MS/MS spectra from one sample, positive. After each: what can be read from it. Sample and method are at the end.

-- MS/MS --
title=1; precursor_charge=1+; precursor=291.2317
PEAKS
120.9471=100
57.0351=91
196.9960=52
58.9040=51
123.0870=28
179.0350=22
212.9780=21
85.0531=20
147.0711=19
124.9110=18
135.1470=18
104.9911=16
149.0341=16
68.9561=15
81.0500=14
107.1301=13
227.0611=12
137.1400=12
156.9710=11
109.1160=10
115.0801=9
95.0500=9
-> Tentative composition C19H31O2+. Much of the strong signal is not assigned to this ion. tR 48.1 min.

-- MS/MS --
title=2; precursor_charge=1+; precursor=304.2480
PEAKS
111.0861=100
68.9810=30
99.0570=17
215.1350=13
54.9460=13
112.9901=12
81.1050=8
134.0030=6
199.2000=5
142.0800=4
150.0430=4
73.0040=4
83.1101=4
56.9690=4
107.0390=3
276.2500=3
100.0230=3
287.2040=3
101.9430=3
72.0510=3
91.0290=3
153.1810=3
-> Tentative composition C16H34NO4+. A better scan would help confirm this. Much of the strong signal is not assigned to this ion. tR 48.1 min.

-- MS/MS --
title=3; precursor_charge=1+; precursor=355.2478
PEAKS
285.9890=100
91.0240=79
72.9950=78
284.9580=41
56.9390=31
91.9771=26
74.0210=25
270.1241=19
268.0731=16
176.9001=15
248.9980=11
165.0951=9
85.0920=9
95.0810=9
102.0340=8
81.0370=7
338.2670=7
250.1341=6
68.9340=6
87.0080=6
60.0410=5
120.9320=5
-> No annotation. tR 48.1 min.

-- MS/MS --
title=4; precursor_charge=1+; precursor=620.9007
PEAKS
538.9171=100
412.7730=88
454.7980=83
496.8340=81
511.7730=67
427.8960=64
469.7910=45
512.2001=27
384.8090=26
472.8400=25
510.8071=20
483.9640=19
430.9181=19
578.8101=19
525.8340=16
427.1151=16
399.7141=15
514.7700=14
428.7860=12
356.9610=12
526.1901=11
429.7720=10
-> Likely inorganic or metal-containing ion. tR 48.1 min.

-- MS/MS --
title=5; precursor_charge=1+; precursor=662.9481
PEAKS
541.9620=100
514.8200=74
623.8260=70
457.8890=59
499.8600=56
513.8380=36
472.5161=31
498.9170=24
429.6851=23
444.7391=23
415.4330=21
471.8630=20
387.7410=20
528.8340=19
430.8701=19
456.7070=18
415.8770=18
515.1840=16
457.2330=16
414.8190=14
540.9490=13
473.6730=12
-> Likely inorganic or metal-containing ion. tR 48.1 min.

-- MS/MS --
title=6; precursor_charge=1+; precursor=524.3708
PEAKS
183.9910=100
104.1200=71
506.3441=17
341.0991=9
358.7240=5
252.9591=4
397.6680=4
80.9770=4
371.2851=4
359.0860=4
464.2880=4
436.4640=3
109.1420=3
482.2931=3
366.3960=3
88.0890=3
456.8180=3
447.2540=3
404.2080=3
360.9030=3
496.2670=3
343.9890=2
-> Tentative composition C26H55NO7P+. tR 48.1 min.

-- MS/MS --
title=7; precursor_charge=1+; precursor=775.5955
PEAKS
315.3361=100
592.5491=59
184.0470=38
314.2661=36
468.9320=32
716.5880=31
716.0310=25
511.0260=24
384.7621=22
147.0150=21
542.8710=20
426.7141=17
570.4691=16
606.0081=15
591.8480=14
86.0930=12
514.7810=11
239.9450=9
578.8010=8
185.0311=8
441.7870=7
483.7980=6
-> Probably PC 34:2, C42H80NO8P, as [M+NH4]+. tR 48.1 min.

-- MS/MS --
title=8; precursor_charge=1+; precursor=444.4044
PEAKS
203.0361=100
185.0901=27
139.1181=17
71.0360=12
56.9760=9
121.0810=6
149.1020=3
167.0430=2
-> Composition C26H54NO4+; not identified further. A better scan would help confirm this. tR 48.1 min.

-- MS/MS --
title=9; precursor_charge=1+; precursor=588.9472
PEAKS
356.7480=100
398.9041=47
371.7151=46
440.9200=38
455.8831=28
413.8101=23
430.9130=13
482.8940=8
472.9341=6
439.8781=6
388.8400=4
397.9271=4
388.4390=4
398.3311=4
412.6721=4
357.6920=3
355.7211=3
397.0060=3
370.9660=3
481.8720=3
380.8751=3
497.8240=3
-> Likely inorganic or metal-containing ion. tR 48.1 min.

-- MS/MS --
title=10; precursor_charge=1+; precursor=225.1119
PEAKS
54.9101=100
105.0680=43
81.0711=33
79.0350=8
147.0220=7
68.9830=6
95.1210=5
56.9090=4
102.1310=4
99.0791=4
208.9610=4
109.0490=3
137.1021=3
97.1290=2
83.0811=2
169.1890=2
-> Composition C12H17O4+; not identified further. A better scan would help confirm this. tR 48.1 min.

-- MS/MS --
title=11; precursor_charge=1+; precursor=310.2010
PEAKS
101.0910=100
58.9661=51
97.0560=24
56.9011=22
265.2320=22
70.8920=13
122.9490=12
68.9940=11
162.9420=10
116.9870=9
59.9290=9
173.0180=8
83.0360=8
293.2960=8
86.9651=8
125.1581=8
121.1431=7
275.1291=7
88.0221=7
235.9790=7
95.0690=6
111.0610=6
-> Tentative composition C17H28NO4+. Much of the strong signal is not assigned to this ion. tR 48.1 min.

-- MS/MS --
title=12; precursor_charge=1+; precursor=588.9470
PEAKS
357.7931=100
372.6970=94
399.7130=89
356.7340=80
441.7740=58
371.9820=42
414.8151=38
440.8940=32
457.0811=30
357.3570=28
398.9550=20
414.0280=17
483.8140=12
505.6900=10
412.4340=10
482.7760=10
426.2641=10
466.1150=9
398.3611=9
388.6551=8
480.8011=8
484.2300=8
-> Likely inorganic or metal-containing ion. tR 48.2 min.

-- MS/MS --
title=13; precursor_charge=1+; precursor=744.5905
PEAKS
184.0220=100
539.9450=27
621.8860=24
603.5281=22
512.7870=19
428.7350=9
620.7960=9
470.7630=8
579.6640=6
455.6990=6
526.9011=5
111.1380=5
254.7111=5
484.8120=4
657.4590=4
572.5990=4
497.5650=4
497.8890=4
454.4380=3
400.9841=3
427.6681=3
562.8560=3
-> Tentative composition C42H83NO7P+. A better scan would help confirm this. Much of the strong signal is not assigned to this ion. tR 48.2 min.

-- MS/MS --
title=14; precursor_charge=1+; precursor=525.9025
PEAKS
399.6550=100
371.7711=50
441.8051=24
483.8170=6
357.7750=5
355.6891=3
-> Likely inorganic or metal-containing ion. tR 48.2 min.

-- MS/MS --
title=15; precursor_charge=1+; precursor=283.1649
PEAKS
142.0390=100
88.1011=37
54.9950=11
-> Tentative composition C14H23N2O4+. A better scan would help confirm this. Much of the strong signal is not assigned to this ion. tR 48.2 min.

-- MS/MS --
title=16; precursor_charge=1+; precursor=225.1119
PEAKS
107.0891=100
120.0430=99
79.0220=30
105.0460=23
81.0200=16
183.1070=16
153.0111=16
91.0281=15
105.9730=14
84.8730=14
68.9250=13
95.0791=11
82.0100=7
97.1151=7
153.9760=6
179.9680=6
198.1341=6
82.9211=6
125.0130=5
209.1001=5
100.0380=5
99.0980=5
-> Composition C12H17O4+; not identified further. A better scan would help confirm this. Much of the strong signal is not assigned to this ion. tR 48.2 min.

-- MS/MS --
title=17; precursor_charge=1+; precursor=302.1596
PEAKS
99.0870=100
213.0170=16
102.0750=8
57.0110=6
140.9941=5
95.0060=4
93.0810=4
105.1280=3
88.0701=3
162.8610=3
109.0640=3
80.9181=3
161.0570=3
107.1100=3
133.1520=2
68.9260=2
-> Tentative composition C14H24NO6+. A better scan would help confirm this. Much of the strong signal is not assigned to this ion. tR 48.2 min.

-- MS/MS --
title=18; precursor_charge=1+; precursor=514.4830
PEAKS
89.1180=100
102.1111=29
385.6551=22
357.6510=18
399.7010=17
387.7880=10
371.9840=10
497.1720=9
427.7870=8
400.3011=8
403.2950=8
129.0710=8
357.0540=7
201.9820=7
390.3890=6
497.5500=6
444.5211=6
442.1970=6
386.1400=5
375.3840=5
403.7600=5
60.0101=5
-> Tentative composition C31H64NO4+. A better scan would help confirm this. Much of the strong signal is not assigned to this ion. tR 48.2 min.

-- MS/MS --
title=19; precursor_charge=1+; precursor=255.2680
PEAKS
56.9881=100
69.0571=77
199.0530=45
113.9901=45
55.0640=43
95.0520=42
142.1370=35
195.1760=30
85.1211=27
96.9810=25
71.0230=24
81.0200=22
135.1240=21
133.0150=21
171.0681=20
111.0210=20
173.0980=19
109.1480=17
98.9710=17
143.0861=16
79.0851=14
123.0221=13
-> No annotation. tR 48.2 min.

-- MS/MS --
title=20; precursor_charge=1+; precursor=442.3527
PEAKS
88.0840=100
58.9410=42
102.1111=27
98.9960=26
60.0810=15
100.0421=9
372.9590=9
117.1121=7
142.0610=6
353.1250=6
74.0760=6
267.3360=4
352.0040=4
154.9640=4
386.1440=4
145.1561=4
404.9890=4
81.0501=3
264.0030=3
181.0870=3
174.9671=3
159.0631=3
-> Unassigned. tR 48.2 min.

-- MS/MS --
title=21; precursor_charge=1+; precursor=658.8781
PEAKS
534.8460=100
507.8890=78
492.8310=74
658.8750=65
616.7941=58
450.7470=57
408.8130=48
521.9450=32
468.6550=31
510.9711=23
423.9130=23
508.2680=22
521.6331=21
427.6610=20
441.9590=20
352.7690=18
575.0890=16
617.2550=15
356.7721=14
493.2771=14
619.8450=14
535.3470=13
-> Likely inorganic or metal-containing ion. tR 48.2 min.

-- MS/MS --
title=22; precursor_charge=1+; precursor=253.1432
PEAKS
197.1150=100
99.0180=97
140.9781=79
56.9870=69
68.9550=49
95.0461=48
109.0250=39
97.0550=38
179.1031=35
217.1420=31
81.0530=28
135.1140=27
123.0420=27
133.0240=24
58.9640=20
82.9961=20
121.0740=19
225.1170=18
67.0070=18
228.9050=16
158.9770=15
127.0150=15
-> No confident match or formula. tR 48.2 min.

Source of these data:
Source: Homo sapiens
Mass spectrometer: Orbitrap Eclipse
Preparation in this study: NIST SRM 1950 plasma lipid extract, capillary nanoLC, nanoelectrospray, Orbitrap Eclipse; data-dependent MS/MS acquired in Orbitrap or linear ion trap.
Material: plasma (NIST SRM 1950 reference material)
Method: MS/MS in quadrupole linear ion trap
Dataset: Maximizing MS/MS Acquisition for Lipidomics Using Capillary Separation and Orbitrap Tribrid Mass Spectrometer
Keywords: lipidomics, nanoLC, tribrid instrument
MassIVE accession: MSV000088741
